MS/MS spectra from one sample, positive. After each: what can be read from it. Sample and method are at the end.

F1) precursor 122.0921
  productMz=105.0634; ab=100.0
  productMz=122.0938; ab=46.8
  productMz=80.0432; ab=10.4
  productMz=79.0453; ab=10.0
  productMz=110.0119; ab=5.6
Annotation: Ion formula probably C3H12N3O2+. This scan alone may not settle the call. RT 7.2 min.

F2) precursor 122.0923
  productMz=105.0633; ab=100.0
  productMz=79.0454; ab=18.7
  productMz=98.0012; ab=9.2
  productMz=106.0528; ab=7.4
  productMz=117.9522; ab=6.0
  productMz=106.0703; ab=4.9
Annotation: Ion formula probably C3H12N3O2+. This scan alone may not settle the call. RT 6.5 min.

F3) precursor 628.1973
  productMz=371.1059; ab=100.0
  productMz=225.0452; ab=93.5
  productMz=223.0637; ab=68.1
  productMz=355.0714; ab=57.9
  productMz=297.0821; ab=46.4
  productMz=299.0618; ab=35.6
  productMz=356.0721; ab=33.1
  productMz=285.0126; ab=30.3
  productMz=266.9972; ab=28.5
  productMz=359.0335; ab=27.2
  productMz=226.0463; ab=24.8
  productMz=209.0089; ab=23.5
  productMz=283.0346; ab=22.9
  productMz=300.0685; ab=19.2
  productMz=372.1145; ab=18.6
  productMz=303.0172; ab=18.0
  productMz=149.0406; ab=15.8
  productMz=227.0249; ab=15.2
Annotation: Reads as siloxane background ion. This scan alone may not settle the call. RT 7.4 min.

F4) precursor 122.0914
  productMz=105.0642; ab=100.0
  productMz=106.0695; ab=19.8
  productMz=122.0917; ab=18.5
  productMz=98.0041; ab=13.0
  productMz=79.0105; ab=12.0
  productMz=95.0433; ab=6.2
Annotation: Ion formula probably C3H12N3O2+. This scan alone may not settle the call. RT 6.9 min.

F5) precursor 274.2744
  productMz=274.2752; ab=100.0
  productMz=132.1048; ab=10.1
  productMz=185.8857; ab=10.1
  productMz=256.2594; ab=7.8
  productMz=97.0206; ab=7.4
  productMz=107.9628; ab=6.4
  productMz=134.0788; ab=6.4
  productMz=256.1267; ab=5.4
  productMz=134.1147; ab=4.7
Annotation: Ion formula probably C16H36NO2+. RT 8.6 min.

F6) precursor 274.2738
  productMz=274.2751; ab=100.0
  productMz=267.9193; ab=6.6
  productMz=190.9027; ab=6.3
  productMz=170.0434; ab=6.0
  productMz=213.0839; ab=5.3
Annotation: Ion formula probably C16H36NO2+. RT 8.7 min.

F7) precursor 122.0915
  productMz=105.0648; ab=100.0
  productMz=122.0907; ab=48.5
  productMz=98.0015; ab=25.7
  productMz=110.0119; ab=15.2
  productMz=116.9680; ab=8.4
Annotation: Ion formula probably C3H12N3O2+. This scan alone may not settle the call. RT 7.2 min.
Assigned peaks: 122.0907 C3H12N3O2+ precursor; 105.0648 C3H9N2O2+ loss of NH3

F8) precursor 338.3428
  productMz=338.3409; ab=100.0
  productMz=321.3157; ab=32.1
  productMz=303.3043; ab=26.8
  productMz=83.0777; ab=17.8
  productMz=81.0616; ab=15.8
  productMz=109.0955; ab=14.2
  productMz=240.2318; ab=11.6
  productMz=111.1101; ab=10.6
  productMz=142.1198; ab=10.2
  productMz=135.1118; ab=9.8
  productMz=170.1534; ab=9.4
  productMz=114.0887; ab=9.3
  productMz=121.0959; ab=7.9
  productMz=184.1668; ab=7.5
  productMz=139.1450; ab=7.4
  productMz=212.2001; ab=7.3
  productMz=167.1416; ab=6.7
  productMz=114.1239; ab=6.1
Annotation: Likely the lipid FA 22:1 amide (C22H43NO, [M+H]+). RT 7.8 min.

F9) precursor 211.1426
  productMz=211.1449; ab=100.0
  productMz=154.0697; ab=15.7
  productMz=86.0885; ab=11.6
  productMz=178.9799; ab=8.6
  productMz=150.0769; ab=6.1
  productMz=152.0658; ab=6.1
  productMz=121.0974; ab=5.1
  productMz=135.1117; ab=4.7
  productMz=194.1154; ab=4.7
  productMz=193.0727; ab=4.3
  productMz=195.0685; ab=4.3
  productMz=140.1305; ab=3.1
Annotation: Ion formula probably C11H19N2O2+. This scan alone may not settle the call. RT 8.7 min.

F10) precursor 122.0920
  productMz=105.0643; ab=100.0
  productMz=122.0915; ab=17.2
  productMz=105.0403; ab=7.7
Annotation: Ion C3H12N3O2+, likely [M+H]+ of C3H11N3O2; structure open. This scan alone may not settle the call. RT 6.6 min.
Assigned peaks: 122.0915 C3H12N3O2+ precursor; 105.0643 C3H9N2O2+ loss of NH3

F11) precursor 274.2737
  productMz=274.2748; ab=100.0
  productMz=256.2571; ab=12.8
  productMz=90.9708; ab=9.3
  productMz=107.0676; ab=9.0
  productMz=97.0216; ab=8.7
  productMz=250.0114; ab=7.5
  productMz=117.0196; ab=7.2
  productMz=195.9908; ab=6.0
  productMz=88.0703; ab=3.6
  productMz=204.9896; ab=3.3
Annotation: Ion formula probably C16H36NO2+. This scan alone may not settle the call. RT 8.6 min.

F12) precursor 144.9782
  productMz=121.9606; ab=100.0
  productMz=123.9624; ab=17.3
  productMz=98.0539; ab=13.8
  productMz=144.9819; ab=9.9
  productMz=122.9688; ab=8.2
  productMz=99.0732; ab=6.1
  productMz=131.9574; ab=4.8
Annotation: Reads as inorganic or metal-containing ion. RT 8.3 min.

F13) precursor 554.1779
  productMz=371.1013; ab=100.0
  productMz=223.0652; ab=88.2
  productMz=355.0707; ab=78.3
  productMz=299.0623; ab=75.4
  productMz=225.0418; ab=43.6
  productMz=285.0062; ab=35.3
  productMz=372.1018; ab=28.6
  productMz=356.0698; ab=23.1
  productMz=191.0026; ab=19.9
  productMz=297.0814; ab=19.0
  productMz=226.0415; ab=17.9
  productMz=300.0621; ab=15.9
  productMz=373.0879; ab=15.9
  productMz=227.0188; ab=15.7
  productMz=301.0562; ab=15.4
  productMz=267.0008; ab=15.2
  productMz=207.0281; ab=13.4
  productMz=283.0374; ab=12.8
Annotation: Reads as siloxane background ion. RT 6.7 min.

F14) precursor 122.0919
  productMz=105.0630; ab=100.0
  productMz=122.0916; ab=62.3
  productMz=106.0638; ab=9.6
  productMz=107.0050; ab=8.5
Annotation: Ion formula probably C3H12N3O2+. This scan alone may not settle the call. RT 7.2 min.

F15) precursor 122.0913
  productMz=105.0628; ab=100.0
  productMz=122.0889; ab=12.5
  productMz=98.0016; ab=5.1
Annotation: Ion formula probably C3H12N3O2+. This scan alone may not settle the call. RT 6.9 min.

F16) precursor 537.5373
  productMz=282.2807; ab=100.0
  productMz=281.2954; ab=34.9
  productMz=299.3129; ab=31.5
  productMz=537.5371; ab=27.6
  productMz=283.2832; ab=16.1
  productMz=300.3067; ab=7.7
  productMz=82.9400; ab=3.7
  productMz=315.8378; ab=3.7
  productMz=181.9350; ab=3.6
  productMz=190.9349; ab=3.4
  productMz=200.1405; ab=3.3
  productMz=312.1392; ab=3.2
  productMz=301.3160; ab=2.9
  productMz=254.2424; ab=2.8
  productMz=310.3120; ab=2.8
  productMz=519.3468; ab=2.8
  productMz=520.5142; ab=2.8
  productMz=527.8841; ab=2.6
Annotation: Ion formula probably C34H69N2O2+. This scan alone may not settle the call. RT 7.1 min.

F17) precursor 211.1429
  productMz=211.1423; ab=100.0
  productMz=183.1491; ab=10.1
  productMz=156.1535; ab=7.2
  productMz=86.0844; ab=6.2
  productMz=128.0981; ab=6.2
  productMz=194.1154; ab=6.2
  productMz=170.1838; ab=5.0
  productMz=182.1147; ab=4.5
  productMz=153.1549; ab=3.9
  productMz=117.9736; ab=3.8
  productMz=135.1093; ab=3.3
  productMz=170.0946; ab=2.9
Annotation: Ion formula probably C11H19N2O2+. RT 8.2 min.

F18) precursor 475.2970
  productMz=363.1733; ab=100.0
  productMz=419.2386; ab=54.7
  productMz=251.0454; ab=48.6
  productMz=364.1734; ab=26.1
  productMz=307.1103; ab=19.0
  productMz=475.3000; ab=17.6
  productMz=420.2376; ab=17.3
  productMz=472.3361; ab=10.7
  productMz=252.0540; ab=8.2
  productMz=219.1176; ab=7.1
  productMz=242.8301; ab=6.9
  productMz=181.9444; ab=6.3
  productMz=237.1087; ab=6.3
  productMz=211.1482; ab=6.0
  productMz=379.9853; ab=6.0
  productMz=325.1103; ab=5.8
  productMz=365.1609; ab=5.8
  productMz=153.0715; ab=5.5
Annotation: Ion C28H44O4P+, likely [M+H]+ of C28H43O4P; structure open. RT 6.5 min.
Ranked candidates for C28H43O4P [M+H]+: 0.30 bis(2,4-ditert-butylphenyl) hydrogen phosphate, CC(C)(C)c1ccc(OP(=O)(O)Oc2ccc(C(C)(C)C)cc2C(C)(C)C)c(C(C)(C)C)c1; 0.07 bis(2,6-ditert-butylphenyl) hydrogen phosphate, CC(C)(C)c1cccc(C(C)(C)C)c1OP(=O)(O)Oc1c(C(C)(C)C)cccc1C(C)(C)C; 0.04 CC(C)(C)CC(C)(C)c1ccc(OP(=O)(O)Oc2ccc(C(C)(C)CC(C)(C)C)cc2)cc1; 0.03 bis(3,5-ditert-butylphenyl) hydrogen phosphate, CC(C)(C)c1cc(OP(=O)(O)Oc2cc(C(C)(C)C)cc(C(C)(C)C)c2)cc(C(C)(C)C)c1; 0.56 something else
Assigned peaks: 475.3000 C28H44O4P+ precursor; 363.1733 C20H28O4P+; 307.1103 C16H20O4P+; 251.0454 C12H12O4P+; 219.1176 C17H15+; 211.1482 C16H19+

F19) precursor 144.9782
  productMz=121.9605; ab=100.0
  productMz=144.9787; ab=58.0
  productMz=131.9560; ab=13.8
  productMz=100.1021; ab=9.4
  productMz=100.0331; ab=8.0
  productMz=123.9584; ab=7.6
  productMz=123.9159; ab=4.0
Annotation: Reads as inorganic or metal-containing ion. RT 8.3 min.

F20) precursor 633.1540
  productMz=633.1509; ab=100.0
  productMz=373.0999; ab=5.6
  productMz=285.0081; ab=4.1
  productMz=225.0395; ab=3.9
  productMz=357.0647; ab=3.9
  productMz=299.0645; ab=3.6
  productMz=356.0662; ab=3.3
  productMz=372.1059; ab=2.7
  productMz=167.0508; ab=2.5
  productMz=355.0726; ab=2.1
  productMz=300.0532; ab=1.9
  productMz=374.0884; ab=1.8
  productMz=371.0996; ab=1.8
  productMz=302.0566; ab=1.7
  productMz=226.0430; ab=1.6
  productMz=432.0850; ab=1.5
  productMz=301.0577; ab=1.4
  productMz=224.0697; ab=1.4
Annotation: Tentative formulas, best first: C28H29N2O15+, score 0.16. RT 7.3 min.

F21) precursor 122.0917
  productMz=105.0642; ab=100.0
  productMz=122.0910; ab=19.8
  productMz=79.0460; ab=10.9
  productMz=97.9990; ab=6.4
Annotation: Ion formula probably C3H12N3O2+. This scan alone may not settle the call. RT 7.2 min.

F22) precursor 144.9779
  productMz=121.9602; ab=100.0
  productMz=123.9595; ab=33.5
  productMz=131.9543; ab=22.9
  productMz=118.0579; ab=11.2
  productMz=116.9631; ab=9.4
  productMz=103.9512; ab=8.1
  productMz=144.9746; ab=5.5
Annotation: Reads as inorganic or metal-containing ion. This scan alone may not settle the call. RT 8.2 min.

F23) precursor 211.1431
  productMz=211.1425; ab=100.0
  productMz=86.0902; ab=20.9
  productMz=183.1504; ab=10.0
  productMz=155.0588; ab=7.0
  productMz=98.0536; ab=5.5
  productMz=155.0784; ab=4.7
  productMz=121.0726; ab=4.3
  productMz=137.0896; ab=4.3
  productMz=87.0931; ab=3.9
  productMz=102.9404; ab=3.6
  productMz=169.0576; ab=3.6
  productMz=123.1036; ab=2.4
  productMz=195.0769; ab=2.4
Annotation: Ion formula probably C11H19N2O2+. This scan alone may not settle the call. RT 8.2 min.

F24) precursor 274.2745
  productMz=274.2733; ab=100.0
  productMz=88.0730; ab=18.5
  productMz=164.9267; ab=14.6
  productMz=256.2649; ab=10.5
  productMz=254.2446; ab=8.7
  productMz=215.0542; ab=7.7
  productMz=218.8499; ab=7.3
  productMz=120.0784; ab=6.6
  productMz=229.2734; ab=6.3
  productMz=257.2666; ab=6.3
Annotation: Composition C16H36NO2+; not identified further. RT 8.7 min.

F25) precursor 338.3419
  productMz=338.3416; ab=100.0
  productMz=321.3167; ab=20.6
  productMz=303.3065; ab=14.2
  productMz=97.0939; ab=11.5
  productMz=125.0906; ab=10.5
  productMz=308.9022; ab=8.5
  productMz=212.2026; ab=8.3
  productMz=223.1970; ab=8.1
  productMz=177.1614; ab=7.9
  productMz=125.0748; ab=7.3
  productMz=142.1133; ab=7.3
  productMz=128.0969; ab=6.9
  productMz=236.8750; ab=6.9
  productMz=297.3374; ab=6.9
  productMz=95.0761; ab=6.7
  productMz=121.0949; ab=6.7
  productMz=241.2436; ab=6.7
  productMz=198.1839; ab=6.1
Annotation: Ion formula probably C22H44NO+. RT 7.8 min.

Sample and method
Source given for the study: Homo sapiens
Mass spectrometer: maXis
Sample: setting: aerobic; material: culture supernatant; strain: Proteus mirabilis WGLW6; method: C18 reverse phase, positive ESI, maXis Impact HD; extract: SPE, 100% methanol elution; medium: tryptic soy broth
Title: HMP cultures full set
Repository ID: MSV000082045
